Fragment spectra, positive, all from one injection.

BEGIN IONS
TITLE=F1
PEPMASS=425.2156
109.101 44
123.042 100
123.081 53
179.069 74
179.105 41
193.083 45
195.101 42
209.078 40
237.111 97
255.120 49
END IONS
C20H34NaO8+; most likely C20H34O8 as [M+Na]+. No structure assigned. A better scan would help confirm this. Retention 9.7 min.
Peak formulas, by exact mass: m/z 195.101 C11H15O3+; m/z 109.101 C8H13+

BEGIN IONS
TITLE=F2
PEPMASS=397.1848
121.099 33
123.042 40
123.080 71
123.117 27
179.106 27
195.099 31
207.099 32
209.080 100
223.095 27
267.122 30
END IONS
C18H30NaO8+; most likely C18H30O8 as [M+Na]+. No structure assigned. A better scan would help confirm this. Retention 9.7 min.
Peak formulas, by exact mass: m/z 179.106 C11H15O2+; m/z 123.117 C9H15+

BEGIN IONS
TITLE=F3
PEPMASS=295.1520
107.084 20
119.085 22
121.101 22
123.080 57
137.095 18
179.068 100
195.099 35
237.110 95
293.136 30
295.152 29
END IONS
Best ion formula, uncertain: C14H24NaO5+. A better scan would help confirm this. Retention 10.0 min.
Peak formulas, by exact mass: m/z 295.152 C14H24NaO5+ precursor; m/z 179.068 C8H12NaO3+; m/z 121.101 C9H13+; m/z 119.085 C9H11+

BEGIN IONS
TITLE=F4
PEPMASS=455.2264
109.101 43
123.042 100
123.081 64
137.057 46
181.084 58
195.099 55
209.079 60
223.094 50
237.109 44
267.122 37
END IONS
C21H36NaO9+; most likely C21H36O9 as [M+Na]+. No structure assigned. A better scan would help confirm this. Retention 9.7 min.
Peak formulas, by exact mass: m/z 109.101 C8H13+

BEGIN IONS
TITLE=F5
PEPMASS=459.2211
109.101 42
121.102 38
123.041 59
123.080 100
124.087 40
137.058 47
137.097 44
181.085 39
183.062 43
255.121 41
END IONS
Best ion formula, uncertain: C20H36NaO10+. This ion alone may not settle the call. Retention 10.5 min.
Peak formulas, by exact mass: m/z 183.062 C7H12NaO4+; m/z 137.097 C9H13O+; m/z 121.102 C9H13+; m/z 109.101 C8H13+

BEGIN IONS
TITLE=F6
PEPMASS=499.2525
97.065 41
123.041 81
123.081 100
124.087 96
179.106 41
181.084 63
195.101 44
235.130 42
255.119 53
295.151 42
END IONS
Best ion formula, uncertain: C23H40NaO10+. Retention 10.7 min.
Peak formulas, by exact mass: m/z 179.106 C11H15O2+; m/z 97.065 C6H9O+

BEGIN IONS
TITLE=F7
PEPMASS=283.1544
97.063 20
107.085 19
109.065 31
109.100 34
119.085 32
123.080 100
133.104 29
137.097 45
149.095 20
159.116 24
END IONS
Likely artemisinin, CC1CCC2C(C)C(=O)OC3OC4(C)CCC1C32OO4 (C15H22O5, [M+H]+). Retention 10.7 min.
Peak formulas, by exact mass: m/z 159.116 C12H15+; m/z 149.095 C10H13O+; m/z 137.097 C9H13O+; m/z 119.085 C9H11+; m/z 109.100 C8H13+; m/z 109.065 C7H9O+; m/z 107.085 C8H11+; m/z 97.063 C6H9O+
Candidates for C15H22O5 [M+H]+, with the chance of each: artemisinin, CC1CCC2C(C)C(=O)OC3OC4(C)CCC1C32OO4: 0.72; CC1CCC2CC(=O)OC3(C)OC4(C)CCC1C23OO4: 0.05; CC1CCC23OOC(C)(O2)C2OC3(C1)C(C)C(=O)C2C: 0.04; CC1COC2OC3(C)CCC4C(C)C(=O)CC1C24OO3: 0.03; none of these: 0.16

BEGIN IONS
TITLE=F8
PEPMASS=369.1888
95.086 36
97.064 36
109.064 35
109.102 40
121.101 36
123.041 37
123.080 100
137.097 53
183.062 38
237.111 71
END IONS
C17H30NaO7+; most likely C17H30O7 as [M+Na]+. No structure assigned. A better scan would help confirm this. Retention 10.7 min.
Peak formulas, by exact mass: m/z 237.111 C11H18NaO4+; m/z 137.097 C9H13O+; m/z 121.101 C9H13+; m/z 109.102 C8H13+; m/z 109.064 C7H9O+; m/z 97.064 C6H9O+; m/z 95.086 C7H11+

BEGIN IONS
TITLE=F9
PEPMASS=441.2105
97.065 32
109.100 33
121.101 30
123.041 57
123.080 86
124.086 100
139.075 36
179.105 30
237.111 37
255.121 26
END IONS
Best ion formula, uncertain: C20H34NaO9+. A better scan would help confirm this. Retention 10.7 min.
Peak formulas, by exact mass: m/z 139.075 C8H11O2+; m/z 121.101 C9H13+; m/z 109.100 C8H13+; m/z 97.065 C6H9O+

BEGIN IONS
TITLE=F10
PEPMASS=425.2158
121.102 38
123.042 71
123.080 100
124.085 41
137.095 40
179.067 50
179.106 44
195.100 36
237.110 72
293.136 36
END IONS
C20H34NaO8+; most likely C20H34O8 as [M+Na]+. No structure assigned. A better scan would help confirm this. Retention 10.2 min.
Peak formulas, by exact mass: m/z 293.136 C14H22NaO5+; m/z 179.106 C11H15O2+; m/z 179.067 C8H12NaO3+; m/z 137.095 C9H13O+; m/z 121.102 C9H13+

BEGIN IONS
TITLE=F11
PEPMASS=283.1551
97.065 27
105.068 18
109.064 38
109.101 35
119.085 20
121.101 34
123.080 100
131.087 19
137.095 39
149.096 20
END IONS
Likely artemisinin, CC1CCC2C(C)C(=O)OC3OC4(C)CCC1C32OO4 (C15H22O5, [M+H]+). Retention 10.1 min.
Peak formulas, by exact mass: m/z 149.096 C10H13O+; m/z 137.095 C9H13O+; m/z 121.101 C9H13+; m/z 119.085 C9H11+; m/z 109.101 C8H13+; m/z 109.064 C7H9O+; m/z 105.068 C8H9+; m/z 97.065 C6H9O+
Candidates for C15H22O5 [M+H]+, with the chance of each: artemisinin, CC1CCC2C(C)C(=O)OC3OC4(C)CCC1C32OO4: 0.71; CC1CCC2CC(=O)OC3(C)OC4(C)CCC1C23OO4: 0.05; CC1CCC23OOC(C)(O2)C2OC3(C1)C(C)C(=O)C2C: 0.04; CC1COC2OC3(C)CCC4C(C)C(=O)CC1C24OO3: 0.03; none of these: 0.17

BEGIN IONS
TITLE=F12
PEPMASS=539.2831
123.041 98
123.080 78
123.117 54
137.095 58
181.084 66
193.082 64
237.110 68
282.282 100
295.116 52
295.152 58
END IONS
Best ion formula, uncertain: C26H44NaO10+. The call may need more than this one scan. Retention 9.8 min.
Peak formulas, by exact mass: m/z 193.082 C9H14NaO3+; m/z 137.095 C9H13O+; m/z 123.117 C9H15+

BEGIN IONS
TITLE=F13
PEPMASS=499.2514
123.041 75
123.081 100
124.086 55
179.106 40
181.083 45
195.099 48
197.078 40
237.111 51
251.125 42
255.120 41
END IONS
Best ion formula, uncertain: C23H40NaO10+. Retention 10.2 min.
Peak formulas, by exact mass: m/z 181.083 C8H14NaO3+; m/z 179.106 C11H15O2+

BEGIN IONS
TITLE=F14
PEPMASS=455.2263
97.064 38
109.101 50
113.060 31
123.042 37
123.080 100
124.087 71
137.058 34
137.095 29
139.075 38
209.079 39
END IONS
Best ion formula, uncertain: C21H36NaO9+. A better scan would help confirm this. Retention 10.7 min.
Peak formulas, by exact mass: m/z 139.075 C8H11O2+; m/z 113.060 C6H9O2+; m/z 109.101 C8H13+; m/z 97.064 C6H9O+

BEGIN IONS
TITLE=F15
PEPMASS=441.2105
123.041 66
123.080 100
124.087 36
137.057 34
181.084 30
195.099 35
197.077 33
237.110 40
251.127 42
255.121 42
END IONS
Best ion formula, uncertain: C20H34NaO9+. A better scan would help confirm this. Retention 10.1 min.
Peak formulas, by exact mass: m/z 197.077 C8H14NaO4+; m/z 137.057 C6H10NaO2+

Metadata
Sample origin: Homo sapiens
MS platform: maXis
Method: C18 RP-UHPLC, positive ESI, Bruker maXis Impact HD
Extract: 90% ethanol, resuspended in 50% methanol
Material: feces (swab extract)
Study: feeding study
